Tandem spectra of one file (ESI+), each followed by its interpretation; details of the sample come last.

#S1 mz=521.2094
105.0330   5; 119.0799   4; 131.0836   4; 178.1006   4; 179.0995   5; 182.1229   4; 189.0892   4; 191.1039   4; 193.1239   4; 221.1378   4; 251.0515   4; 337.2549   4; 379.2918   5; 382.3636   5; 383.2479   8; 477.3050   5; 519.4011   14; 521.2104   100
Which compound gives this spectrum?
Best ion formula, uncertain: C28H34NaO8+. Another ion of the same compound would help confirm this. Observed at 9.1 min.

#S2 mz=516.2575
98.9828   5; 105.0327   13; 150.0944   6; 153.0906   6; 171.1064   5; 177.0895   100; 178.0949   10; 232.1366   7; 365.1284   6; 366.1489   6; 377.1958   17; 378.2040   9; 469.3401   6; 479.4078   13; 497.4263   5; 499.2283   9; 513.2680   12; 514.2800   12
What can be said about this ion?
Ion C28H38NO8+, likely [M+NH4]+ of C28H34O8; structure open. This scan alone may not settle the call. Observed at 9.2 min.

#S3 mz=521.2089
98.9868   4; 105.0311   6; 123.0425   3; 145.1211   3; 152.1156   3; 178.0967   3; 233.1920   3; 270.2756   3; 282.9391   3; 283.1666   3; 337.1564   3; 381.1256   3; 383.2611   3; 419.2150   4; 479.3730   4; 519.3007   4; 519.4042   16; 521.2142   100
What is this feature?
Best ion formula, uncertain: C28H34NaO8+. Another ion of the same compound would help confirm this. Observed at 9.2 min.

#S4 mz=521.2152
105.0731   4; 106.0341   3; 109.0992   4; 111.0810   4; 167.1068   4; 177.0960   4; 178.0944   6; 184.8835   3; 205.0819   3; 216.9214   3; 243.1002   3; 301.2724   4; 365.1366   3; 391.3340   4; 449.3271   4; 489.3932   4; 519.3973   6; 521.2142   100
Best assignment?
Ion formula C28H34NaO8+; adduct and structure open. Another ion of the same compound would help confirm this. Observed at 9.3 min.

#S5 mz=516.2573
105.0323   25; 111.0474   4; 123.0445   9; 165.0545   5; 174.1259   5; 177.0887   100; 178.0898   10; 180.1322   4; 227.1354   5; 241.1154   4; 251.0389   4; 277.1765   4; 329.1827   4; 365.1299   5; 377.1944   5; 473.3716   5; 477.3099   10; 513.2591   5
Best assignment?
Fragment formulas: 177.0887 C11H13O2+, 105.0323 C7H5O+. Ion C28H38NO8+, likely [M+NH4]+ of C28H34O8; structure open. Observed at 9.3 min.

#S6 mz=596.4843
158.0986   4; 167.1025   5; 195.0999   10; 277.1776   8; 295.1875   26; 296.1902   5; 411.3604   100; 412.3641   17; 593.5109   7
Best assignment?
Ion formula C35H66NO6+; adduct and structure open. This scan alone may not settle the call. Much of the strong signal is not assigned to this ion. Observed at 9.4 min.

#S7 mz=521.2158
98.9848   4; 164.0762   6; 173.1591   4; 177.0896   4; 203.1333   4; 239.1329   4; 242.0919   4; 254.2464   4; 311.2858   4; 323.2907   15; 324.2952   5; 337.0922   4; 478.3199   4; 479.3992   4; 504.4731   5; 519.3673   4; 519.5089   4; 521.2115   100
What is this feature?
Best ion formula, uncertain: C28H34NaO8+. Another ion of the same compound would help confirm this. Observed at 9.4 min.

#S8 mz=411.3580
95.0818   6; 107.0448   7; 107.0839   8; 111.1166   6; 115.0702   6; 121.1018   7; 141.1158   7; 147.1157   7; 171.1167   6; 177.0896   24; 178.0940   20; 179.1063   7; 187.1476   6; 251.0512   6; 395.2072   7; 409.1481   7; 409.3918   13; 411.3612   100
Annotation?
Best ion formula, uncertain: C29H47O+. May be an in-source fragment. Observed at 9.4 min.

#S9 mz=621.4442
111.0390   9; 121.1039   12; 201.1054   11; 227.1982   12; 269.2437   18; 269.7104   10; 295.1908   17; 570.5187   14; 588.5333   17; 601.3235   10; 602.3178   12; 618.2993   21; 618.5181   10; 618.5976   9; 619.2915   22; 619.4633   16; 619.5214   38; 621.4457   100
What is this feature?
Best ion formula, uncertain: C38H62NaO5+. Another ion of the same compound would help confirm this. Observed at 9.4 min.

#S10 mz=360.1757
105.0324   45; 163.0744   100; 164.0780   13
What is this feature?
[M+NH4]+ of C20H22O5; probably Di(propylene glycol) dibenzoate, CC(COCC(C)OC(=O)c1ccccc1)OC(=O)c1ccccc1 or a near isomer. Likely class: Benzene and substituted derivatives. Observed at 9.4 min.
Ranked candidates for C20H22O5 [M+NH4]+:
- Di(propylene glycol) dibenzoate, CC(COCC(C)OC(=O)c1ccccc1)OC(=O)c1ccccc1: 34%
- 2-(2-benzoyloxypropoxy)propyl benzoate, CC(COC(=O)c1ccccc1)OCC(C)OC(=O)c1ccccc1: 14%
- 2-(1-benzoyloxypropan-2-yloxy)propyl benzoate, CC(COC(=O)c1ccccc1)OC(C)COC(=O)c1ccccc1: 6%
- 3-(3-benzoyloxypropoxy)propyl benzoate, O=C(OCCCOCCCOC(=O)c1ccccc1)c1ccccc1: 4%
- other: 42%

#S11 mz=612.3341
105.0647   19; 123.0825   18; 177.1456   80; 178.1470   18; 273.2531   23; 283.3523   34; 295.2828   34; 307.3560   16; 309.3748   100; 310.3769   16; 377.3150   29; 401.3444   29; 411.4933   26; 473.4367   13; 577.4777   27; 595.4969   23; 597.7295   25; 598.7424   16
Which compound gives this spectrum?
Best ion formula, uncertain: C31H50NO11+. This scan alone may not settle the call. Much of the strong signal is not assigned to this ion. Observed at 9.6 min.

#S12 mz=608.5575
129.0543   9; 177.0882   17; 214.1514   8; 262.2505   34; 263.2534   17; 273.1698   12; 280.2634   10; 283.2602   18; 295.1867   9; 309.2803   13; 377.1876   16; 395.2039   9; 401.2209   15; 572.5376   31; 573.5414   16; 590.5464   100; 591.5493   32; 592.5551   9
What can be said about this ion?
Mass differences fit H2O to 590.5464, 2 H2O to 572.5376. Ion C38H74NO4+, likely [M+H]+ of C38H73NO4; structure open. Observed at 9.6 min.

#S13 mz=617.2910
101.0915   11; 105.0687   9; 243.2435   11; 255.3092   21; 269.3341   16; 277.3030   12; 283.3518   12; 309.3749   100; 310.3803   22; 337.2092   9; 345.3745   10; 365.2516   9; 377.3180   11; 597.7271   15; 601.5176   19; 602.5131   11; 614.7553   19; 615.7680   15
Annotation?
Best ion formula, uncertain: C31H46NaO11+. Another ion of the same compound would help confirm this. Observed at 9.7 min.

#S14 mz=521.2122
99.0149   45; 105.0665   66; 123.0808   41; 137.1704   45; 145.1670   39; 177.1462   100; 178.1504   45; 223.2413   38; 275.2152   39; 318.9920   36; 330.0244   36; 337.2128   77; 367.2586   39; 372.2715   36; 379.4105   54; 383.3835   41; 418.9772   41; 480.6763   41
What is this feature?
Best ion formula, uncertain: C28H34NaO8+. Another ion of the same compound would help confirm this. Observed at 9.7 min.

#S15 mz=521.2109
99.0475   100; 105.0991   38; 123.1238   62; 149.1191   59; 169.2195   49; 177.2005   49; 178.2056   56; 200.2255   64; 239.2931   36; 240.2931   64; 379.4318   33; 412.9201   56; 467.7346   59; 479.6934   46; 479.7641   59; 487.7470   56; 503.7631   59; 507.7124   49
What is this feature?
Best ion formula, uncertain: C28H34NaO8+. Another ion of the same compound would help confirm this. Observed at 9.7 min.

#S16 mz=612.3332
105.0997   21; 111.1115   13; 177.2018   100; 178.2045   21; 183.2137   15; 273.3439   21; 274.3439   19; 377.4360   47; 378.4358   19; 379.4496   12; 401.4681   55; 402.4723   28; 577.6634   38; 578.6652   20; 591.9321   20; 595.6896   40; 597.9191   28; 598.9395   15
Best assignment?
Best ion formula, uncertain: C31H50NO11+. This scan alone may not settle the call. Much of the strong signal is not assigned to this ion. Observed at 9.7 min.

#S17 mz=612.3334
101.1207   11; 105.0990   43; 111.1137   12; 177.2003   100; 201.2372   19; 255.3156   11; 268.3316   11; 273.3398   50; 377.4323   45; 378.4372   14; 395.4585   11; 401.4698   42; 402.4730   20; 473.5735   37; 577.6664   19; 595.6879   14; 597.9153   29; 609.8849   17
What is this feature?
Best ion formula, uncertain: C31H50NO11+. This scan alone may not settle the call. Much of the strong signal is not assigned to this ion. Observed at 9.8 min.

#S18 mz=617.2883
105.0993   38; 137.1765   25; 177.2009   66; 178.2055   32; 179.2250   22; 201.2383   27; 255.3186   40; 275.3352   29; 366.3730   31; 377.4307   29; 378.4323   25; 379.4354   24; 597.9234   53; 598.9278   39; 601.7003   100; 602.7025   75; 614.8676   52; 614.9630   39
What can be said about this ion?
Best ion formula, uncertain: C31H46NaO11+. Another ion of the same compound would help confirm this. Observed at 9.8 min.

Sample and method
Source: Homo sapiens
Instrument: maXis
Material: skin swab
Title: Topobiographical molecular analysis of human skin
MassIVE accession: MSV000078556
